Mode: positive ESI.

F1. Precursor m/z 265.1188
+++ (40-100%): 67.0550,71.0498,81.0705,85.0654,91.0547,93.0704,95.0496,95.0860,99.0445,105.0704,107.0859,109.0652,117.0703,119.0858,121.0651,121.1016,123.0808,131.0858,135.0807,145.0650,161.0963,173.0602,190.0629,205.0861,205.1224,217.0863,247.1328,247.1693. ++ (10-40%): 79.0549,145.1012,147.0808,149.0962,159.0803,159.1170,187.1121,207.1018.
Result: Tentative composition C13H17N2O4+. Retention time: 4.3 min.
Peak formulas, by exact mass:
67.0550 C5H7+
71.0498 C4H7O+
79.0549 C6H7+
81.0705 C6H9+
85.0654 C5H9O+
91.0547 C7H7+
93.0704 C7H9+
95.0496 C6H7O+
95.0860 C7H11+
99.0445 C5H7O2+
105.0704 C8H9+
107.0859 C8H11+
109.0652 C7H9O+
117.0703 C9H9+
119.0858 C9H11+
121.0651 C8H9O+
131.0858 C10H11+
135.0807 C9H11O+
145.0650 C10H9O+
145.1012 C11H13+
147.0808 C10H11O+
149.0962 C10H13O+
159.0803 C11H11O+
159.1170 C12H15+
161.0963 C11H13O+
173.0602 C11H9O2+ loss of C2H8N2O2
190.0629 C11H10O3+•
205.0861 C12H13O3+ loss of CH4N2O
207.1018 C12H15O3+ loss of CH2N2O

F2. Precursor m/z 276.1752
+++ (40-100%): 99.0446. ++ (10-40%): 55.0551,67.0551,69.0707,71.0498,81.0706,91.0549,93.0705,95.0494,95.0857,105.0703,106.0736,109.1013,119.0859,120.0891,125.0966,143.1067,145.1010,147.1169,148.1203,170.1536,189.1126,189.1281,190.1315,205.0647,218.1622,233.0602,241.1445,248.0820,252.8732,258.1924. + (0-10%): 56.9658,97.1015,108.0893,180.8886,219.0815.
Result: Tentative composition C20H22N+. This scan alone may not settle the call. Retention time: 4.3 min.

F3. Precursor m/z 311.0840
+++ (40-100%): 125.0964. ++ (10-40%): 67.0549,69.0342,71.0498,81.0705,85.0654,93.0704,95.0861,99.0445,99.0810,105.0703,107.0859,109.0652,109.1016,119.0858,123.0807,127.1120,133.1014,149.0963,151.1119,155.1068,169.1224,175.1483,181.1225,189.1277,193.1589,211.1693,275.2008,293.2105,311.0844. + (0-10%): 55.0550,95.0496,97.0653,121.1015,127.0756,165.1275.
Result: [M+H]+ of C12H14N4O4S; a weak lead is Sulfadimethoxine, COc1cc(NS(=O)(=O)c2ccc(N)cc2)nc(OC)n1 or something close to it. This scan alone may not settle the call. Retention time: 4.3 min.
Peak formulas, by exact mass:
55.0550 C4H7+
67.0549 C5H7+
69.0342 C4H5O+
71.0498 C4H7O+
81.0705 C6H9+
85.0654 C5H9O+
93.0704 C7H9+
95.0496 C6H7O+
95.0861 C7H11+
97.0653 C6H9O+
99.0445 C5H7O2+
99.0810 C6H11O+
105.0703 C8H9+
107.0859 C8H11+
109.0652 C7H9O+
109.1016 C8H13+
119.0858 C9H11+
125.0964 C8H13O+
127.0756 C7H11O2+
133.1014 C10H13+
149.0963 C10H13O+
151.1119 C10H15O+
155.1068 C9H15O2+
181.1225 C9H15N3O+•
311.0844 precursor
Chance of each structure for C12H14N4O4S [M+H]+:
Sulfadimethoxine, COc1cc(NS(=O)(=O)c2ccc(N)cc2)nc(OC)n1 0.27
Sulfadoxine, COc1ncnc(NS(=O)(=O)c2ccc(N)cc2)c1OC 0.06
sulphamoprine, COc1cc(OC)nc(NS(=O)(=O)c2ccc(N)cc2)n1 0.04
not listed 0.63

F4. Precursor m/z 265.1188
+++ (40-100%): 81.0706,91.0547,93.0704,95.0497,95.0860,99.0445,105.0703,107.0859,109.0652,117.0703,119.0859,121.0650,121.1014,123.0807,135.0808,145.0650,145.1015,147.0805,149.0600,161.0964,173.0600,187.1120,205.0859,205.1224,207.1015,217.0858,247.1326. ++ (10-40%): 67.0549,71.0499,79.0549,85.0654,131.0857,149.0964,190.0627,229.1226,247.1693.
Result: Tentative composition C13H17N2O4+. Retention time: 4.3 min.
Peak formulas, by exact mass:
67.0549 C5H7+
71.0499 C4H7O+
79.0549 C6H7+
81.0706 C6H9+
85.0654 C5H9O+
91.0547 C7H7+
93.0704 C7H9+
95.0497 C6H7O+
95.0860 C7H11+
99.0445 C5H7O2+
105.0703 C8H9+
107.0859 C8H11+
109.0652 C7H9O+
117.0703 C9H9+
119.0859 C9H11+
121.0650 C8H9O+
131.0857 C10H11+
135.0808 C9H11O+
145.0650 C10H9O+
145.1015 C11H13+
147.0805 C10H11O+
149.0600 C9H9O2+
149.0964 C10H13O+
161.0964 C11H13O+
173.0600 C11H9O2+ loss of C2H8N2O2
190.0627 C11H10O3+•
205.0859 C12H13O3+ loss of CH4N2O
207.1015 C12H15O3+ loss of CH2N2O

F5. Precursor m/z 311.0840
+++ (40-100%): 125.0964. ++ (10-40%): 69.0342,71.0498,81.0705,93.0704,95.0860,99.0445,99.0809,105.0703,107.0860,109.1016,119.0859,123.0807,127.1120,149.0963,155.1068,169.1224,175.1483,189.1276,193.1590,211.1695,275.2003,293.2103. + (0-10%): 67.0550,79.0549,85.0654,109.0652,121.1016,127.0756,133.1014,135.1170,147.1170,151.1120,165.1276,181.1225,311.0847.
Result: [M+H]+ of C12H14N4O4S; a weak lead is Sulfadimethoxine, COc1cc(NS(=O)(=O)c2ccc(N)cc2)nc(OC)n1 or something close to it. This scan alone may not settle the call. Retention time: 4.3 min.
Peak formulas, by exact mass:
67.0550 C5H7+
69.0342 C4H5O+
71.0498 C4H7O+
79.0549 C6H7+
81.0705 C6H9+
85.0654 C5H9O+
93.0704 C7H9+
95.0860 C7H11+
99.0445 C5H7O2+
99.0809 C6H11O+
105.0703 C8H9+
107.0860 C8H11+
109.0652 C7H9O+
109.1016 C8H13+
119.0859 C9H11+
125.0964 C8H13O+
127.0756 C7H11O2+
133.1014 C10H13+
135.1170 C10H15+
149.0963 C10H13O+
151.1120 C10H15O+
155.1068 C9H15O2+
189.1276 C11H15N3+•
311.0847 precursor
Chance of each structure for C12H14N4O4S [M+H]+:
Sulfadimethoxine, COc1cc(NS(=O)(=O)c2ccc(N)cc2)nc(OC)n1 0.27
Sulfadoxine, COc1ncnc(NS(=O)(=O)c2ccc(N)cc2)c1OC 0.06
sulphamoprine, COc1cc(OC)nc(NS(=O)(=O)c2ccc(N)cc2)n1 0.04
not listed 0.63

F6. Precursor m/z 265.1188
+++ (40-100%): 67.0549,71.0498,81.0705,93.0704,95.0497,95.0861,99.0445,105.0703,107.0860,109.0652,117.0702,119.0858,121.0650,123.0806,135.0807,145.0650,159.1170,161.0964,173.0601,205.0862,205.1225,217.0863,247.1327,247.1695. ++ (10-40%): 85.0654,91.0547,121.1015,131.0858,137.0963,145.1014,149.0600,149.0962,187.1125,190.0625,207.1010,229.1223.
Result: Tentative composition C13H17N2O4+. Retention time: 4.3 min.
Peak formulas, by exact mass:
67.0549 C5H7+
71.0498 C4H7O+
81.0705 C6H9+
85.0654 C5H9O+
91.0547 C7H7+
93.0704 C7H9+
95.0497 C6H7O+
95.0861 C7H11+
99.0445 C5H7O2+
105.0703 C8H9+
107.0860 C8H11+
109.0652 C7H9O+
117.0702 C9H9+
119.0858 C9H11+
121.0650 C8H9O+
131.0858 C10H11+
135.0807 C9H11O+
137.0963 C9H13O+
145.0650 C10H9O+
145.1014 C11H13+
149.0600 C9H9O2+
149.0962 C10H13O+
159.1170 C12H15+
161.0964 C11H13O+
173.0601 C11H9O2+ loss of C2H8N2O2
190.0625 C11H10O3+•
205.0862 C12H13O3+ loss of CH4N2O
207.1010 C12H15O3+ loss of CH2N2O

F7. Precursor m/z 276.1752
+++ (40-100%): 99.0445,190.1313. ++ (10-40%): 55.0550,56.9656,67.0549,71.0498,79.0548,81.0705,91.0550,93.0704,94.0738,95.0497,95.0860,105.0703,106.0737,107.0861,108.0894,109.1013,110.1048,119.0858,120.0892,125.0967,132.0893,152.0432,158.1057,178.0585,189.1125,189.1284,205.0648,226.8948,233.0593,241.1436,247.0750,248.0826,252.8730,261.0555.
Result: Composition C20H22N+; not identified further. This scan alone may not settle the call. Retention time: 4.3 min.

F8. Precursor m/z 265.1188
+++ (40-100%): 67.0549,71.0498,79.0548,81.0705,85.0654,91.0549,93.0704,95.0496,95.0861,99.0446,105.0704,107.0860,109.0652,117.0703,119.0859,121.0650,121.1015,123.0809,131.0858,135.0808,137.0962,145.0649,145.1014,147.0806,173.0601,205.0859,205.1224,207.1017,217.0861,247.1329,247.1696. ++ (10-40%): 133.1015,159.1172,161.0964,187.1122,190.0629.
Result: Tentative composition C13H17N2O4+. Retention time: 4.3 min.
Peak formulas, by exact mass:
67.0549 C5H7+
71.0498 C4H7O+
79.0548 C6H7+
81.0705 C6H9+
85.0654 C5H9O+
91.0549 C7H7+
93.0704 C7H9+
95.0496 C6H7O+
95.0861 C7H11+
99.0446 C5H7O2+
105.0704 C8H9+
107.0860 C8H11+
109.0652 C7H9O+
117.0703 C9H9+
119.0859 C9H11+
121.0650 C8H9O+
131.0858 C10H11+
133.1015 C10H13+
135.0808 C9H11O+
137.0962 C9H13O+
145.0649 C10H9O+
145.1014 C11H13+
147.0806 C10H11O+
159.1172 C12H15+
161.0964 C11H13O+
173.0601 C11H9O2+ loss of C2H8N2O2
190.0629 C11H10O3+•
205.0859 C12H13O3+ loss of CH4N2O
207.1017 C12H15O3+ loss of CH2N2O

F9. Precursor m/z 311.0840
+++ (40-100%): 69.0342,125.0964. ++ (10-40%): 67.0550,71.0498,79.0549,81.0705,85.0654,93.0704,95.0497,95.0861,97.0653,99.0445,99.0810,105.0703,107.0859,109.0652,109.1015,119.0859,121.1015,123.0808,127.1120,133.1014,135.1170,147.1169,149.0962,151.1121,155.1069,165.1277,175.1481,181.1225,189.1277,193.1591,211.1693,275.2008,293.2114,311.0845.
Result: [M+H]+ of C12H14N4O4S; a weak lead is Sulfadimethoxine, COc1cc(NS(=O)(=O)c2ccc(N)cc2)nc(OC)n1 or something close to it. This scan alone may not settle the call. Retention time: 4.3 min.
Peak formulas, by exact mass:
67.0550 C5H7+
69.0342 C4H5O+
71.0498 C4H7O+
79.0549 C6H7+
81.0705 C6H9+
85.0654 C5H9O+
93.0704 C7H9+
95.0497 C6H7O+
95.0861 C7H11+
97.0653 C6H9O+
99.0445 C5H7O2+
99.0810 C6H11O+
105.0703 C8H9+
107.0859 C8H11+
109.0652 C7H9O+
109.1015 C8H13+
119.0859 C9H11+
125.0964 C8H13O+
133.1014 C10H13+
135.1170 C10H15+
149.0962 C10H13O+
151.1121 C10H15O+
155.1069 C9H15O2+
311.0845 precursor
Chance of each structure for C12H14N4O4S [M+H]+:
Sulfadimethoxine, COc1cc(NS(=O)(=O)c2ccc(N)cc2)nc(OC)n1 0.27
Sulfadoxine, COc1ncnc(NS(=O)(=O)c2ccc(N)cc2)c1OC 0.06
sulphamoprine, COc1cc(OC)nc(NS(=O)(=O)c2ccc(N)cc2)n1 0.04
not listed 0.63

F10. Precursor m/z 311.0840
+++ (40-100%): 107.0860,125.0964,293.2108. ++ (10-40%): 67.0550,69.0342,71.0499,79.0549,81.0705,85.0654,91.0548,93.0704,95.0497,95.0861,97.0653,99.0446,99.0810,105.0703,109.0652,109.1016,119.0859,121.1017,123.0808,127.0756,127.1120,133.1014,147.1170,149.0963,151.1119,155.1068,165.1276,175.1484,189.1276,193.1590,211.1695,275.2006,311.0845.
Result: [M+H]+ of C12H14N4O4S; a weak lead is Sulfadimethoxine, COc1cc(NS(=O)(=O)c2ccc(N)cc2)nc(OC)n1 or something close to it. This scan alone may not settle the call. Retention time: 4.3 min.
Peak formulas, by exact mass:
67.0550 C5H7+
69.0342 C4H5O+
71.0499 C4H7O+
79.0549 C6H7+
81.0705 C6H9+
85.0654 C5H9O+
91.0548 C7H7+
93.0704 C7H9+
95.0497 C6H7O+
95.0861 C7H11+
97.0653 C6H9O+
99.0446 C5H7O2+
99.0810 C6H11O+
105.0703 C8H9+
107.0860 C8H11+
109.0652 C7H9O+
109.1016 C8H13+
119.0859 C9H11+
125.0964 C8H13O+
127.0756 C7H11O2+
133.1014 C10H13+
149.0963 C10H13O+
151.1119 C10H15O+
155.1068 C9H15O2+
189.1276 C11H15N3+•
311.0845 precursor
Chance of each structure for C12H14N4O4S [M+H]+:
Sulfadimethoxine, COc1cc(NS(=O)(=O)c2ccc(N)cc2)nc(OC)n1 0.27
Sulfadoxine, COc1ncnc(NS(=O)(=O)c2ccc(N)cc2)c1OC 0.06
sulphamoprine, COc1cc(OC)nc(NS(=O)(=O)c2ccc(N)cc2)n1 0.04
not listed 0.63

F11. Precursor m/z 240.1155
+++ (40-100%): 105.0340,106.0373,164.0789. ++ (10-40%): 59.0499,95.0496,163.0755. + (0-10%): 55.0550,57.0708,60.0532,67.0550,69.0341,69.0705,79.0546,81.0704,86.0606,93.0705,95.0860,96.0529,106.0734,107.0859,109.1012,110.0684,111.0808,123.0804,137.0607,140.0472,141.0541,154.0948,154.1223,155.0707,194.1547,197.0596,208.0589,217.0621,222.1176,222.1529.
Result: Low-mass fragments fit 95.0860 C7H11+, 86.0606 C4H8NO+, 81.0704 C6H9+, 69.0705 C5H9+, 67.0550 C5H7+, 59.0499 C3H7O+, 55.0550 C4H7+. Formula: undetermined. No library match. Retention time: 4.3 min.

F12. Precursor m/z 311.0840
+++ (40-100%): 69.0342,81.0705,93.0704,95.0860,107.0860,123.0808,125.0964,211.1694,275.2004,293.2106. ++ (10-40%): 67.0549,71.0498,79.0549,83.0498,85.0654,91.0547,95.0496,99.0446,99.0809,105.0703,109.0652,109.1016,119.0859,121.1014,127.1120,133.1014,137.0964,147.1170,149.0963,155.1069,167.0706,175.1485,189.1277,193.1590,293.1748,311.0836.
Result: [M+H]+ of C12H14N4O4S; a weak lead is Sulfadimethoxine, COc1cc(NS(=O)(=O)c2ccc(N)cc2)nc(OC)n1 or something close to it. This scan alone may not settle the call. Retention time: 4.3 min.
Peak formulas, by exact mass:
67.0549 C5H7+
69.0342 C4H5O+
71.0498 C4H7O+
79.0549 C6H7+
81.0705 C6H9+
83.0498 C5H7O+
85.0654 C5H9O+
91.0547 C7H7+
93.0704 C7H9+
95.0496 C6H7O+
95.0860 C7H11+
99.0446 C5H7O2+
99.0809 C6H11O+
105.0703 C8H9+
107.0860 C8H11+
109.0652 C7H9O+
109.1016 C8H13+
119.0859 C9H11+
125.0964 C8H13O+
133.1014 C10H13+
137.0964 C9H13O+
149.0963 C10H13O+
155.1069 C9H15O2+
167.0706 C9H11O3+
311.0836 precursor
Chance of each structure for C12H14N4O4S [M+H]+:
Sulfadimethoxine, COc1cc(NS(=O)(=O)c2ccc(N)cc2)nc(OC)n1 0.27
Sulfadoxine, COc1ncnc(NS(=O)(=O)c2ccc(N)cc2)c1OC 0.06
sulphamoprine, COc1cc(OC)nc(NS(=O)(=O)c2ccc(N)cc2)n1 0.04
not listed 0.63

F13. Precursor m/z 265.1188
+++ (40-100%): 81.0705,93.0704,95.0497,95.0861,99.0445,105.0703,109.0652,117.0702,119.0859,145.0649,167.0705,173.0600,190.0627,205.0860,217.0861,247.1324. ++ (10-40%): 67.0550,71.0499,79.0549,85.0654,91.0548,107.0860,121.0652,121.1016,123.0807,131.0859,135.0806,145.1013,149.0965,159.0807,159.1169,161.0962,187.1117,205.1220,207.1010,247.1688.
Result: Tentative composition C13H17N2O4+. Retention time: 4.3 min.
Peak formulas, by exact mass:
67.0550 C5H7+
71.0499 C4H7O+
79.0549 C6H7+
81.0705 C6H9+
85.0654 C5H9O+
91.0548 C7H7+
93.0704 C7H9+
95.0497 C6H7O+
95.0861 C7H11+
99.0445 C5H7O2+
105.0703 C8H9+
107.0860 C8H11+
109.0652 C7H9O+
117.0702 C9H9+
119.0859 C9H11+
121.0652 C8H9O+
131.0859 C10H11+
135.0806 C9H11O+
145.0649 C10H9O+
145.1013 C11H13+
149.0965 C10H13O+
159.0807 C11H11O+
159.1169 C12H15+
161.0962 C11H13O+
167.0705 C9H11O3+ loss of C4H6N2O
173.0600 C11H9O2+ loss of C2H8N2O2
190.0627 C11H10O3+•
205.0860 C12H13O3+ loss of CH4N2O
207.1010 C12H15O3+ loss of CH2N2O

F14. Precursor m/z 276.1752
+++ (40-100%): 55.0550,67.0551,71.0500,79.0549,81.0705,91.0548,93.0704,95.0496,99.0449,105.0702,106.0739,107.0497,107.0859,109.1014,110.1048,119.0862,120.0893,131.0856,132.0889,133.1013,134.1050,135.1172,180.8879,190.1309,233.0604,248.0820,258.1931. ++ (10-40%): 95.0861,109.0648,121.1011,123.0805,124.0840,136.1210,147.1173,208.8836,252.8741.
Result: Composition C20H22N+; not identified further. This scan alone may not settle the call. Retention time: 4.3 min.

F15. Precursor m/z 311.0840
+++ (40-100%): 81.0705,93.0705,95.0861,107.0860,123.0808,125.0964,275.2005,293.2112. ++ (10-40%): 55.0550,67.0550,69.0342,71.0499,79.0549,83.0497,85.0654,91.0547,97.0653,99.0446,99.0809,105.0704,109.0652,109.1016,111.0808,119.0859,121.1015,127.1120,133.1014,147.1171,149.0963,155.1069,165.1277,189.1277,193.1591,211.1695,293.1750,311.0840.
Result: [M+H]+ of C12H14N4O4S; a weak lead is Sulfadimethoxine, COc1cc(NS(=O)(=O)c2ccc(N)cc2)nc(OC)n1 or something close to it. This scan alone may not settle the call. Retention time: 4.3 min.
Peak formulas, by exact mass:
55.0550 C4H7+
67.0550 C5H7+
69.0342 C4H5O+
71.0499 C4H7O+
79.0549 C6H7+
81.0705 C6H9+
83.0497 C5H7O+
85.0654 C5H9O+
91.0547 C7H7+
93.0705 C7H9+
95.0861 C7H11+
97.0653 C6H9O+
99.0446 C5H7O2+
99.0809 C6H11O+
105.0704 C8H9+
107.0860 C8H11+
109.0652 C7H9O+
109.1016 C8H13+
111.0808 C7H11O+
119.0859 C9H11+
125.0964 C8H13O+
133.1014 C10H13+
149.0963 C10H13O+
155.1069 C9H15O2+
311.0840 precursor
Chance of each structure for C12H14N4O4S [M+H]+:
Sulfadimethoxine, COc1cc(NS(=O)(=O)c2ccc(N)cc2)nc(OC)n1 0.27
Sulfadoxine, COc1ncnc(NS(=O)(=O)c2ccc(N)cc2)c1OC 0.06
sulphamoprine, COc1cc(OC)nc(NS(=O)(=O)c2ccc(N)cc2)n1 0.04
not listed 0.63

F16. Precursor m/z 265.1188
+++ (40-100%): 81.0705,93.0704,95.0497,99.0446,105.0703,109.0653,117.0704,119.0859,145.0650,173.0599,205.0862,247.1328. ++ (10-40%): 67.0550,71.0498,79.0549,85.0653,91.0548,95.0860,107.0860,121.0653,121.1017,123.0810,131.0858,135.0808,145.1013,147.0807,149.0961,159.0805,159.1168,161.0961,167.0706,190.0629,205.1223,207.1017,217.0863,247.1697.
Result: Tentative composition C13H17N2O4+. Retention time: 4.3 min.
Peak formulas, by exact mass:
67.0550 C5H7+
71.0498 C4H7O+
79.0549 C6H7+
81.0705 C6H9+
85.0653 C5H9O+
91.0548 C7H7+
93.0704 C7H9+
95.0497 C6H7O+
95.0860 C7H11+
99.0446 C5H7O2+
105.0703 C8H9+
107.0860 C8H11+
109.0653 C7H9O+
117.0704 C9H9+
119.0859 C9H11+
121.0653 C8H9O+
131.0858 C10H11+
135.0808 C9H11O+
145.0650 C10H9O+
145.1013 C11H13+
147.0807 C10H11O+
149.0961 C10H13O+
159.0805 C11H11O+
159.1168 C12H15+
161.0961 C11H13O+
167.0706 C9H11O3+ loss of C4H6N2O
173.0599 C11H9O2+ loss of C2H8N2O2
190.0629 C11H10O3+•
205.0862 C12H13O3+ loss of CH4N2O
207.1017 C12H15O3+ loss of CH2N2O

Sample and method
Source given for the study: chemicals
Mass spectrometer: Q Exactive Plus
Preparation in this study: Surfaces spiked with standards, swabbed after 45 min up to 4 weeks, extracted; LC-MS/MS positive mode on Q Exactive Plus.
Sample metadata: material: phenylacetyl L-glutamine; dose: 50 uM; time: 10080 min; setting: Floor surface
Study: Swabbing Project Massive Documents data
